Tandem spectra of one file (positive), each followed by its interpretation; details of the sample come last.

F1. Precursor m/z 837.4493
127.0866:13.01 <C6H11N2O+>,
129.1024:11.28 <C6H13N2O+>,
155.0814:13.06 <C7H11N2O2+>,
169.1335:11.32 <C9H17N2O+>,
171.0763:6.48 <C7H11N2O3+>,
197.1287:9.59 <C10H17N2O2+>,
226.1544:6.26 <C11H20N3O2+>,
238.1187:8.31 <C11H16N3O3+>,
254.1500:14.79 <C12H20N3O3+>,
256.1289:7.48 <C11H18N3O4+>,
272.1606:25.63 <C12H22N3O4+>,
283.1768:5.90 <C13H23N4O3+>,
311.1721:8.39,
313.1520:6.90,
329.1819:13.62,
408.2255:5.01 <C19H30N5O5+>,
412.2195:5.45,
452.2519:6.60,
481.2785:6.32,
491.2617:29.52,
509.2720:36.96 <C23H37N6O7+>,
510.2743:5.00,
527.2823:49.54 <C23H39N6O8+>,
528.2870:6.12,
538.3002:7.79,
548.2824:18.87 <C25H38N7O7+>,
566.2933:25.20 <C25H40N7O8+>,
567.2961:7.14,
584.3041:67.87 <C25H42N7O9+>,
585.3077:9.06,
734.4206:5.46,
744.4047:14.77 <C37H56N6O10+•>,
762.4142:18.81,
763.4198:10.00,
819.4327:6.43,
837.4471:100.00 <precursor>
Interpretation: Tentative composition C42H61N8O10+. Another ion of the same compound would help confirm this. Confidence 0.51. Elutes at 2.3 min.

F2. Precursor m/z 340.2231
120.0809:2.46,
129.1021:2.70,
132.1019:7.84 <C6H14NO2+>,
167.1543:100.00 <C10H19N2+>,
168.1576:6.76,
180.0767:2.44,
195.1492:79.00 <C11H19N2O+>,
196.1527:7.46,
197.1285:13.85 <C10H17N2O2+>,
208.0716:2.36,
223.1441:81.74 <C12H19N2O2+>,
224.1474:8.67,
243.1341:15.88 <C11H19N2O4+ (loss of C6H11N)>,
243.1704:26.61 <C12H23N2O3+ (loss of C5H7NO)>,
244.1747:2.54,
299.0913:5.91,
299.1364:2.01,
340.2230:20.73 <precursor>
Interpretation: Tentative composition C17H30N3O4+. Confidence 0.78. Elutes at 2.2 min.

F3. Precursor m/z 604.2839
110.0713:3.99,
116.0706:2.64,
120.0808:3.34,
127.0866:3.41,
129.1022:9.55 <C6H13N2O+>,
130.0499:2.52,
132.1018:4.54 <C6H14NO2+>,
136.0758:21.95 <C8H10NO+>,
148.0603:3.66,
169.1337:13.70 <C9H17N2O+>,
197.1285:33.62 <C10H17N2O2+>,
199.0715:2.50,
201.1235:2.96,
215.1028:7.12 <C9H15N2O4+>,
217.0823:5.71 <C8H13N2O5+>,
229.1183:4.57 <C10H17N2O4+>,
233.1286:7.42 <C13H17N2O2+>,
241.0818:2.72,
243.1342:18.79 <C11H19N2O4+>,
245.0772:18.69 <C9H13N2O6+>,
245.1133:100.00 <C10H17N2O5+>,
246.1167:5.28,
259.0924:3.04,
261.1236:8.03 <C14H17N2O3+>,
261.1443:3.26,
298.1393:3.10,
316.1501:6.77 <C13H22N3O6+>,
344.1455:10.95 <C14H22N3O7+>,
360.1920:13.24 <C19H26N3O4+>,
374.1199:19.92 <C14H20N3O9+>,
375.1232:2.82,
408.1769:12.96 <C19H26N3O7+>,
427.1822:4.02,
473.1879:5.73 <C19H29N4O10+>,
487.2031:2.83,
505.2299:5.05
Interpretation: Tentative composition C25H42N5O12+. This scan alone may not settle the call. Confidence 0.70. Elutes at 2.0 min.

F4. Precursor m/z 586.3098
102.0550:11.38 <C4H8NO2+>,
110.0713:8.11 <C5H8N3+>,
118.0862:8.12 <C5H12NO2+>,
129.1023:25.76 <C6H13N2O+>,
132.1019:4.23 <C6H14NO2+>,
148.0603:6.74 <C5H10NO4+>,
155.0812:5.10 <C7H11N2O2+>,
169.1334:9.88 <C9H17N2O+>,
183.1129:6.11 <C9H15N2O2+>,
183.1492:22.20 <C10H19N2O+>,
197.1286:16.89 <C10H17N2O2+>,
199.1076:25.24 <C9H15N2O3+>,
211.1440:15.92 <C11H19N2O2+>,
215.1394:10.69 <C10H19N2O3+>,
226.1547:5.67 <C11H20N3O2+>,
227.1027:100.00 <C10H15N2O4+>,
228.1061:4.39,
229.1183:15.94 <C10H17N2O4+>,
243.1339:12.93 <C11H19N2O4+>,
245.1129:10.02 <C10H17N2O5+>,
247.1288:8.55 <C10H19N2O5+>,
259.0927:6.19 <C10H15N2O6+>,
261.1445:9.39 <C11H21N2O5+>,
326.1709:22.39 <C15H24N3O5+>,
340.1868:24.26 <C16H26N3O5+>,
344.1817:76.76 <C15H26N3O6+>,
345.1851:5.44,
356.1453:27.44 <C15H22N3O7+>,
411.2602:8.39,
439.2524:4.71,
455.2136:8.64 <C20H31N4O8+>,
469.2310:10.99,
473.2245:26.83 <C20H33N4O9+>,
487.2402:25.02 <C21H35N4O9+ (loss of C5H9NO)>,
541.3461:4.00,
586.3063:30.91 <precursor>
Interpretation: Likely formula C26H43N5O10 ([M+H]+, ion C26H44N5O10+). Confidence 0.87. Elutes at 2.4 min.

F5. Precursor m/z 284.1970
126.0913:4.24 <C7H12NO+>,
129.0658:5.43 <C5H9N2O2+>,
132.1019:55.47 <C6H14NO2+>,
133.1051:2.41,
141.0658:5.60 <C6H9N2O2+>,
197.1284:100.00 <C10H17N2O2+ (loss of C4H9NO)>,
197.1642:2.55,
198.1318:8.15,
224.1758:3.20,
225.1234:9.34 <C11H17N2O3+ (loss of C3H9N)>,
225.1597:47.51 <C12H21N2O2+ (loss of C2H5NO)>,
226.1632:3.88,
242.1863:39.43 <C12H24N3O2+ (loss of C2H2O)>,
243.1339:59.42,
243.1900:3.23,
244.1375:5.60,
256.2018:3.42,
266.1862:2.23,
284.1968:49.63 <precursor>
Interpretation: Tentative composition C14H26N3O3+. May be an in-source fragment. Confidence 0.75. Elutes at 2.2 min.

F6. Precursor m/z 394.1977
102.0550:8.26 <C4H8NO2+>,
110.0713:2.37,
116.0706:2.90,
120.0808:18.70 <C8H10N+>,
128.1070:2.10,
129.1021:4.10 <C6H13N2O+>,
132.1019:3.54,
136.0759:2.36,
166.0864:29.17 <C9H12NO2+>,
167.0894:2.96,
183.1129:13.07 <C9H15N2O2+>,
201.1234:100.00 <C9H17N2O3+>,
202.1269:5.16,
211.1079:2.15,
213.1237:3.78,
229.1185:47.97 <C10H17N2O4+>,
230.1220:4.73,
231.1134:6.59 <C13H15N2O2+>,
234.1241:2.30,
235.1081:16.63 <C12H15N2O3+>,
235.1551:4.02 <C11H23O5+>,
247.1289:2.50,
277.1185:23.34 <C14H17N2O4+>,
278.1223:2.47,
279.1338:2.67,
280.1376:3.96,
281.1134:65.19 <C13H17N2O5+>,
281.1612:2.10,
282.1167:4.78,
285.0899:3.31,
311.0690:5.91,
312.0719:4.24,
329.0797:11.03,
330.0824:10.71,
394.1966:7.79 <precursor>
Interpretation: Likely Glu-Val-Phe, CC(C)C(NC(=O)C(N)CCC(=O)O)C(=O)NC(Cc1ccccc1)C(=O)O or a close isomer (C19H27N3O6, [M+H]+). Confidence 0.83. Elutes at 2.4 min.

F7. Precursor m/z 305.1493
112.0757:100.00 <C6H10NO+>,
113.0791:3.52,
128.1070:2.84,
136.0758:4.15 <C8H10NO+>,
146.0965:2.30,
152.0318:4.31,
208.0969:18.51 <C11H14NO3+ (loss of C5H7NO)>,
235.1442:3.28,
245.1286:2.17,
259.1442:11.32 <C15H19N2O2+ (loss of CH2O2)>,
262.1555:2.13,
263.1391:16.71 <C14H19N2O3+ (loss of C2H2O)>,
264.1428:4.50,
265.1159:51.86,
287.1391:3.56,
305.1481:41.06 <precursor>
Interpretation: Likely formula C16H20N2O4 ([M+H]+, ion C16H21N2O4+). Confidence 0.76. Elutes at 2.1 min.
Chance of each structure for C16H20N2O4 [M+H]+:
0.22 CC(=O)N1CCCC1C(=O)NC(Cc1ccccc1)C(=O)O
0.78 something else

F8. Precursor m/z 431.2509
110.0713:13.99 <C5H8N3+>,
116.0706:11.57 <C5H10NO2+>,
129.1022:38.38 <C6H13N2O+>,
130.0863:7.72 <C6H12NO2+>,
131.1177:8.58 <C6H15N2O+>,
132.1019:48.22 <C6H14NO2+>,
143.1179:9.58 <C7H15N2O+>,
148.0603:12.41 <C5H10NO4+>,
159.0763:27.03 <C6H11N2O3+>,
171.1129:91.31 <C8H15N2O2+>,
183.1128:8.70 <C9H15N2O2+>,
187.0713:44.14 <C7H11N2O4+>,
187.1440:11.63 <C9H19N2O2+>,
197.1282:11.10 <C10H17N2O2+>,
199.1077:100.00 <C9H15N2O3+>,
201.0871:8.51 <C8H13N2O4+>,
201.1234:29.42 <C9H17N2O3+>,
203.1390:12.11 <C9H19N2O3+>,
215.1392:51.81 <C10H19N2O3+>,
229.1185:51.76 <C10H17N2O4+>,
233.1497:69.97 <C10H21N2O4+>,
243.1346:14.82 <C11H19N2O4+>,
244.1659:8.01 <C11H22N3O3+>,
254.1498:18.97 <C12H20N3O3+>,
255.1335:7.95 <C12H19N2O4+>,
256.1294:8.04 <C11H18N3O4+>,
261.1447:8.11 <C11H21N2O5+>,
272.1607:20.20 <C12H22N3O4+>,
282.1448:15.01 <C13H20N3O4+>,
283.1285:8.59 <C13H19N2O5+>,
300.1553:61.33 <C13H22N3O5+>,
318.1661:54.79 <C13H24N3O6+>,
330.2023:56.98 <C15H28N3O5+>,
367.2341:8.92 <C18H31N4O4+ (loss of CH2O2 + H2O)>,
413.2402:15.48 <C19H33N4O6+ (loss of H2O)>,
431.2506:53.42 <precursor>
Interpretation: Likely formula C19H34N4O7 ([M+H]+, ion C19H35N4O7+). Confidence 0.85. Elutes at 2.1 min.

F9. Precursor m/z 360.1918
102.0548:2.60,
104.0528:8.12,
116.0706:13.12 <C5H10NO2+>,
120.0807:7.65 <C8H10N+>,
126.0549:8.11 <C6H8NO2+>,
129.1021:4.15 <C6H13N2O+>,
132.1018:11.13 <C6H14NO2+>,
133.0317:5.73,
143.1178:6.10 <C7H15N2O+>,
150.0583:18.30,
158.0965:4.10 <C11H12N+>,
166.0863:5.52 <C9H12NO2+>,
167.1177:3.12,
171.1126:5.48 <C8H15N2O2+>,
183.1128:14.77 <C9H15N2O2+>,
189.1232:9.27 <C8H17N2O3+>,
195.1127:7.35 <C10H15N2O2+>,
197.1284:4.41 <C10H17N2O2+>,
198.1123:3.14,
200.1392:2.79,
201.1232:21.67 <C9H17N2O3+>,
215.1391:11.33 <C10H19N2O3+>,
217.1336:67.48 <C13H17N2O+>,
218.1372:5.93,
228.1341:3.74,
229.1183:8.25 <C10H17N2O4+>,
229.1547:8.14 <C11H21N2O3+>,
243.1339:3.68,
245.1284:23.44 <C14H17N2O2+>,
246.1448:4.45 <C10H20N3O4+>,
247.1288:20.84,
263.1389:100.00 <C14H19N2O3+ (loss of C5H7NO)>,
264.1425:8.76,
297.1295:7.64,
315.1401:3.35,
360.1917:36.40 <precursor>
Interpretation: [M+H]+ of C19H25N3O4; a weak lead is Pro-Pro-Phe, O=C(O)C(Cc1ccccc1)NC(=O)C1CCCN1C(=O)C1CCCN1 or something close to it. Likely class: Polypeptides. Confidence 0.53. Elutes at 2.3 min.
Chance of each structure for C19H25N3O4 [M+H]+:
0.53 Pro-Pro-Phe, O=C(O)C(Cc1ccccc1)NC(=O)C1CCCN1C(=O)C1CCCN1
0.07 Pro-Phe-Pro, O=C(NC(Cc1ccccc1)C(=O)N1CCCC1C(=O)O)C1CCCN1
0.03 Phe-Pro-Pro, NC(Cc1ccccc1)C(=O)N1CCCC1C(=O)N1CCCC1C(=O)O
0.37 something else

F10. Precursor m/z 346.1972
112.0758:3.21,
120.0808:23.63 <C8H10N+>,
129.1022:3.16,
132.0808:27.15 <C9H10N+>,
132.1019:28.88 <C6H14NO2+>,
142.0862:2.36,
142.1226:5.01 <C8H16NO+>,
143.1179:5.33 <C7H15N2O+>,
152.1070:3.50,
169.0972:31.54 <C8H13N2O2+>,
169.1336:4.14 <C9H17N2O+>,
183.1129:5.74 <C9H15N2O2+>,
185.1647:2.54,
187.1077:100.00 <C8H15N2O3+>,
187.1440:15.80 <C9H19N2O2+>,
188.1111:5.07,
201.1235:39.94 <C9H17N2O3+>,
201.1384:52.39 <C13H17N2+>,
202.1269:2.93,
202.1420:3.13,
212.0918:4.21 <C10H14NO4+>,
215.1028:56.59 <C9H15N2O4+>,
215.1390:9.94 <C10H19N2O3+>,
216.1060:4.03,
229.1184:14.16 <C10H17N2O4+>,
229.1335:23.14 <C14H17N2O+>,
233.1131:4.77 <C9H17N2O5+>,
233.1496:10.50 <C10H21N2O4+>,
243.1341:2.38,
247.1289:48.05 <C10H19N2O5+ (loss of C5H9NO)>,
248.1326:2.66,
249.1234:39.99 <C13H17N2O3+ (loss of C2H11NO3)>,
250.1271:3.87,
257.1284:24.16 <C15H17N2O2+ (loss of H11NO4)>,
258.1322:2.52,
305.1497:3.92
Interpretation: [M+H]+ of C15H27N3O6; a weak lead is Ile-Asp-Val, CCC(C)C(N)C(=O)NC(CC(=O)O)C(=O)NC(C(=O)O)C(C)C or something close to it. Likely class: Polypeptides. Confidence 0.51. Elutes at 2.1 min.

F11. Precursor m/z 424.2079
110.0712:3.25,
116.0707:17.59 <C5H10NO2+>,
120.0810:4.35 <C8H10N+>,
126.0549:3.15,
129.1022:4.79 <C6H13N2O+>,
132.1019:33.35 <C6H14NO2+>,
136.0757:21.89 <C8H10NO+>,
156.0767:2.13,
165.0546:2.01,
182.0813:10.97 <C9H12NO3+>,
183.1493:10.08 <C10H19N2O+>,
195.1126:4.13 <C10H15N2O2+>,
202.0860:2.46,
211.1442:10.49 <C11H19N2O2+>,
213.1234:100.00 <C10H17N2O3+>,
214.1269:17.32,
215.1389:8.70 <C10H19N2O3+>,
225.1235:4.31 <C11H17N2O3+>,
229.1554:4.10 <C11H21N2O3+>,
243.1340:13.76 <C11H19N2O4+>,
247.1079:37.08 <C13H15N2O3+>,
248.1108:3.15,
249.1600:6.01 <C14H21N2O2+>,
261.1445:3.38,
265.1184:33.37 <C13H17N2O4+>,
266.1219:3.25,
275.1025:4.71 <C14H15N2O4+>,
293.1127:4.32 <C14H17N2O5+>,
295.1655:13.06 <C15H23N2O4+>,
308.1967:7.11 <C16H26N3O3+>,
326.2077:6.57 <C16H28N3O4+ (loss of C4H2O3)>,
327.2104:2.94,
338.1165:2.52,
341.1491:3.13,
389.1712:4.42 <C20H25N2O6+ (loss of H2O + NH3)>
Interpretation: [M+H]+ of C20H29N3O7; a weak lead is Glu-Tyr-Leu, CC(C)CC(NC(=O)C(Cc1ccc(O)cc1)NC(=O)C(N)CCC(=O)O)C(=O)O or something close to it. Likely class: Polypeptides. Confidence 0.51. Elutes at 2.2 min.

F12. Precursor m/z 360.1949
104.0528:13.42 <C4H10NS+>,
116.0706:3.85,
129.1023:3.06,
132.1019:3.67,
153.1023:73.63 <C8H13N2O+>,
154.1056:2.99,
183.1493:3.47,
185.1647:2.67,
201.1056:100.00 <C9H17N2OS+>,
202.1092:5.14,
215.1391:2.33,
217.1336:18.93 <C13H17N2O+>,
229.1006:48.61 <C10H17N2O2S+>,
230.1042:3.08,
245.1286:6.90 <C14H17N2O2+>,
247.1113:4.17 <C10H19N2O3S+>,
247.1291:2.88,
263.1417:35.35 <C11H23N2O3S+ (loss of C5H7NO)>,
264.1445:2.26,
297.1297:3.44,
360.1940:10.92 <precursor>
Interpretation: Likely formula C16H29N3O4S ([M+H]+, ion C16H30N3O4S+). Confidence 0.86. Elutes at 2.4 min.

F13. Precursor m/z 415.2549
103.0390:48.97 <C4H7O3+>,
103.0753:6.31 <C5H11O2+>,
110.0713:6.05 <C5H8N3+>,
116.0705:7.83 <C5H10NO2+>,
120.0807:6.29 <C8H10N+>,
127.0863:7.37 <C6H11N2O+>,
129.1022:13.05 <C6H13N2O+>,
132.1018:8.03 <C6H14NO2+>,
136.0619:22.58,
136.0756:8.41 <C8H10NO+>,
147.0652:9.09 <C6H11O4+>,
148.0617:15.76,
155.0815:9.57 <C7H11N2O2+>,
169.1335:24.39 <C9H17N2O+>,
171.1128:78.96 <C8H15N2O2+>,
181.1334:7.01 <C10H17N2O+>,
197.1284:42.68 <C10H17N2O2+>,
198.1316:5.88,
199.1076:70.31 <C9H15N2O3+>,
201.1230:6.12 <C9H17N2O3+>,
204.1244:100.00,
207.1127:9.27 <C11H15N2O2+>,
217.1547:49.98 <C10H21N2O3+>,
229.1550:6.15 <C11H21N2O3+>,
235.1177:6.52 <C10H19O6+>,
254.1495:5.65 <C12H20N3O3+>,
280.1655:8.64 <C14H22N3O3+>,
298.1761:50.20 <C14H24N3O4+>,
299.1791:8.33,
302.1709:5.86 <C13H24N3O5+>,
303.1299:10.69 <C11H19N4O6+>,
314.2073:75.98 <C15H28N3O4+>,
315.2108:6.27,
397.2443:7.70 <C19H33N4O5+ (loss of H2O)>,
398.1225:6.98,
415.2549:64.65 <precursor>
Interpretation: Likely formula C19H34N4O6 ([M+H]+, ion C19H35N4O6+). Confidence 0.97. Elutes at 2.3 min.

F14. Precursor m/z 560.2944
102.0550:8.97 <C4H8NO2+>,
110.0714:7.90 <C5H8N3+>,
120.0807:7.58 <C8H10N+>,
129.1024:22.09 <C6H13N2O+>,
132.1020:62.74 <C6H14NO2+>,
136.0757:5.12 <C8H10NO+>,
143.1178:6.92 <C7H15N2O+>,
169.0609:6.97 <C7H9N2O3+>,
171.1128:10.70 <C8H15N2O2+>,
183.1494:5.54 <C10H19N2O+>,
187.0714:13.11 <C7H11N2O4+>,
189.1233:25.78 <C8H17N2O3+>,
197.1282:7.73 <C10H17N2O2+>,
201.1234:6.93 <C9H17N2O3+>,
211.1437:6.04 <C11H19N2O2+>,
215.1392:56.25 <C10H19N2O3+>,
217.0823:5.11 <C8H13N2O5+>,
217.1183:6.53 <C9H17N2O4+>,
229.1184:4.92 <C10H17N2O4+>,
229.1548:8.07 <C11H21N2O3+>,
231.0979:5.14 <C9H15N2O5+>,
241.0818:9.75 <C10H13N2O5+>,
243.1341:100.00 <C11H19N2O4+>,
244.1372:7.68,
254.1499:15.73 <C12H20N3O3+>,
259.0927:24.46 <C10H15N2O6+>,
277.1035:6.41 <C10H17N2O7+>,
282.1448:11.08 <C13H20N3O4+>,
300.1556:44.04 <C13H22N3O5+>,
318.1661:13.71 <C13H24N3O6+>,
342.1839:6.56,
372.1761:11.61 <C16H26N3O7+>,
383.1914:6.16,
429.1976:8.62 <C18H29N4O8+>,
447.2097:6.16 <C18H31N4O9+>,
560.2925:5.19 <precursor>
Interpretation: Likely formula C24H41N5O10 ([M+H]+, ion C24H42N5O10+). Confidence 0.74. Elutes at 2.3 min.

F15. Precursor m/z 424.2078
102.0550:5.44 <C4H8NO2+>,
110.0714:3.67,
116.0707:5.06 <C5H10NO2+>,
120.0807:2.94,
126.0549:2.03,
129.1022:5.51 <C6H13N2O+>,
136.0758:7.20 <C8H10NO+>,
165.0548:3.35,
166.0865:4.21 <C9H12NO2+>,
182.0813:12.50 <C9H12NO3+>,
183.1491:4.07 <C10H19N2O+>,
195.1130:2.12,
197.1285:6.93 <C10H17N2O2+>,
211.1443:3.22,
213.1235:60.25 <C10H17N2O3+>,
214.1271:10.69,
215.1392:100.00 <C10H19N2O3+>,
216.1429:5.19,
229.1548:5.29 <C11H21N2O3+>,
243.1341:51.81 <C11H19N2O4+>,
244.1379:2.75,
247.1076:8.84 <C13H15N2O3+>,
293.1133:33.47 <C14H17N2O5+>,
294.1169:2.57,
305.1494:2.77,
311.1240:2.29,
326.2076:7.35 <C16H28N3O4+ (loss of C4H2O3)>,
327.2109:2.46,
389.1708:2.80
Interpretation: [M+H]+ of C20H29N3O7; a weak lead is Ile-Tyr-Glu, CCC(C)C(N)C(=O)NC(Cc1ccc(O)cc1)C(=O)NC(CCC(=O)O)C(=O)O or something close to it. Confidence 0.52. Elutes at 2.0 min.

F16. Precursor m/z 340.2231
100.0758:2.23,
110.0714:2.42,
116.0706:3.91,
120.0808:2.90,
132.1019:14.06 <C6H14NO2+>,
153.1387:2.75,
166.0863:2.57,
167.1544:100.00 <C10H19N2+>,
168.1577:7.62,
180.0768:2.12,
181.0972:17.09 <C9H13N2O2+>,
181.1334:3.00,
195.1492:85.01 <C11H19N2O+>,
196.1525:6.58,
197.1284:5.30 <C10H17N2O2+>,
208.0718:2.25,
208.1084:3.02,
209.0921:13.27 <C10H13N2O3+>,
209.1282:4.13 <C11H17N2O2+>,
223.1442:85.89 <C12H19N2O2+>,
224.1478:8.12,
243.1340:2.49,
243.1704:28.22 <C12H23N2O3+ (loss of C5H7NO)>,
299.1371:8.15,
317.1294:4.54,
340.2231:23.24 <precursor>
Interpretation: Tentative composition C17H30N3O4+. Confidence 0.78. Elutes at 2.3 min.

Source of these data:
Organism or sample type: Mycobacterium sp. BK558
MS platform: Q Exactive
Run details: medium: R2A; material: culture supernatant; method: C18 reverse phase, positive mode, Q Exactive; extract: methanol-water (1:1); strain: Mycobacterium sp. BK558
Dataset: Populus trees 153 microbial isolates
Repository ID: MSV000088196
